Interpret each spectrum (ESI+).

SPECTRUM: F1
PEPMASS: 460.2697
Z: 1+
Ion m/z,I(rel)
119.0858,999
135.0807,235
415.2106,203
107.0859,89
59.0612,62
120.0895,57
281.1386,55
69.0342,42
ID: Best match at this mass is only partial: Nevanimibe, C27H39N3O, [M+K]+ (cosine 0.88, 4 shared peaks). Formula: undetermined. By mass alone: 119.0858 C9H11+, 107.0859 C8H11+, 59.0612 C2H7N2+. RT = 17.2 min

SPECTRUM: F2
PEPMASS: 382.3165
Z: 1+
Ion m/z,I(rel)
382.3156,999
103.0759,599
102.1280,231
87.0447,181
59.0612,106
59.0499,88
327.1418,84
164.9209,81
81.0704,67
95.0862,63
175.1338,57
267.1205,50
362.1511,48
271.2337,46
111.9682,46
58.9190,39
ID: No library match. Candidate ion formulas, none certain: C20H40N5O2+ (60% of fragment height). By mass alone: 102.1280 C6H16N+, 95.0862 C7H11+, 87.0447 C4H7O2+, 81.0704 C6H9+, 59.0612 C2H7N2+, 59.0499 C3H7O+. RT = 16.9 min

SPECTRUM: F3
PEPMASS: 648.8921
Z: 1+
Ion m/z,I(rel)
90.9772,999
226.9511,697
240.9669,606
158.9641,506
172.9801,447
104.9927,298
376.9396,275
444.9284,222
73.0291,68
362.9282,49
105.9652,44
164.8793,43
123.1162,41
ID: Likely inorganic or metal-containing ion. RT = 17.0 min

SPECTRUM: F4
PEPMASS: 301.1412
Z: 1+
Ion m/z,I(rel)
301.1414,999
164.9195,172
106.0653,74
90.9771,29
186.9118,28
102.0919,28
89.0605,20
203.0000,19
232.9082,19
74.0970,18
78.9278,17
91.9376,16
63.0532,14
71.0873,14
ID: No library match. Formula: undetermined. By mass alone: 106.0653 C7H8N+, 89.0605 C4H9O2+, 74.0970 C4H12N+. RT = 17.2 min

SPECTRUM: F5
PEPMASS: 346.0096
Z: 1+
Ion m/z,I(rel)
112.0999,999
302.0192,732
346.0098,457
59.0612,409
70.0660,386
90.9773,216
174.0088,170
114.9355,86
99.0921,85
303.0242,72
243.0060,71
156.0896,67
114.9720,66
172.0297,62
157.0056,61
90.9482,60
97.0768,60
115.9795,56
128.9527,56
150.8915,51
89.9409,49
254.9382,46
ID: Likely iron adduct ion: FeC10H14N2O8+. RT = 16.9 min

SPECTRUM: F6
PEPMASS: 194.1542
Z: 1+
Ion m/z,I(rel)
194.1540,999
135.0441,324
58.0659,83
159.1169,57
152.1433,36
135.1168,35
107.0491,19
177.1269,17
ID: C12H20NO+; most likely C12H19NO as [M+H]+. No structure assigned. RT = 17.3 min

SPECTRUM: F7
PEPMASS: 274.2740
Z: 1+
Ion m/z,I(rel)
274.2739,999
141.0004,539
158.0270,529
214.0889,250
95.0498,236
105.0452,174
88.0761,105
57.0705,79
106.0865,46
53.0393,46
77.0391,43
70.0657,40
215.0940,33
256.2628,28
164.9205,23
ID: Composition C16H36NO2+; not identified further. Some main peaks are unassigned, so the spectrum may be mixed. RT = 17.0 min

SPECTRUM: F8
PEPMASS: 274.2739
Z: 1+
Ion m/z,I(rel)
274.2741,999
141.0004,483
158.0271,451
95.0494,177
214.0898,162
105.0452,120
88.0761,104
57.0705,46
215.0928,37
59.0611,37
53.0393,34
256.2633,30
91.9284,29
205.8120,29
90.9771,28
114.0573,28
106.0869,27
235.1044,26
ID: Composition C16H36NO2+; not identified further. RT = 17.5 min

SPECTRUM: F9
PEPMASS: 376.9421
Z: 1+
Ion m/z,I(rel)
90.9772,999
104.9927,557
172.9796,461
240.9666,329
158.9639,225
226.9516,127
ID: Likely salt cluster ion: C6H3O6F6Na4+. RT = 16.9 min

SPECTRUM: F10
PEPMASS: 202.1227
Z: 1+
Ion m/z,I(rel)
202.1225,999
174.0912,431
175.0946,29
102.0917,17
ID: Tentatively 6-ethoxy-2,4-dimethylquinoline, CCOc1ccc2nc(C)cc(C)c2c1 (C13H15NO, [M+H]+). RT = 17.4 min.
Candidates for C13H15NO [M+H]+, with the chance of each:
6-ethoxy-2,4-dimethylquinoline, CCOc1ccc2nc(C)cc(C)c2c1 (0.66)
other (0.34)
Peak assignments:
102.0917 C5H12NO+
174.0912 C11H12NO+ (loss of C2H4)
202.1225 precursor

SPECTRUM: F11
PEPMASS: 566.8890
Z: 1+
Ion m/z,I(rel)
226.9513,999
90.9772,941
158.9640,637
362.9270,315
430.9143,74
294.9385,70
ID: Likely inorganic or metal-containing ion. RT = 16.9 min

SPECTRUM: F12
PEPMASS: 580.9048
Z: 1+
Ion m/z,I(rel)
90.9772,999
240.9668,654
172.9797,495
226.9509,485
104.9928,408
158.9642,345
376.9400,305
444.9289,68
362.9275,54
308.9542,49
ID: Likely inorganic or metal-containing ion. RT = 17.0 min

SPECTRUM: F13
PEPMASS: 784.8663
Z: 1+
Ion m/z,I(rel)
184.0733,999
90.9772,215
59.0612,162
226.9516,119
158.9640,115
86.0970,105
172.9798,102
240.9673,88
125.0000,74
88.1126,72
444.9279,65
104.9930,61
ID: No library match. Formula: undetermined. By mass alone: 88.1126 C5H14N+, 86.0970 C5H12N+, 59.0612 C2H7N2+. RT = 17.0 min

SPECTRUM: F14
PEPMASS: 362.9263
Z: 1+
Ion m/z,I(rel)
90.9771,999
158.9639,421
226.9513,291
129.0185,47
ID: Likely salt cluster ion: C5H5O10Na6+. RT = 17.0 min

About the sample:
Species: Homo sapiens
Material: plasma
Extract: chloroform/methanol (2:1)
Data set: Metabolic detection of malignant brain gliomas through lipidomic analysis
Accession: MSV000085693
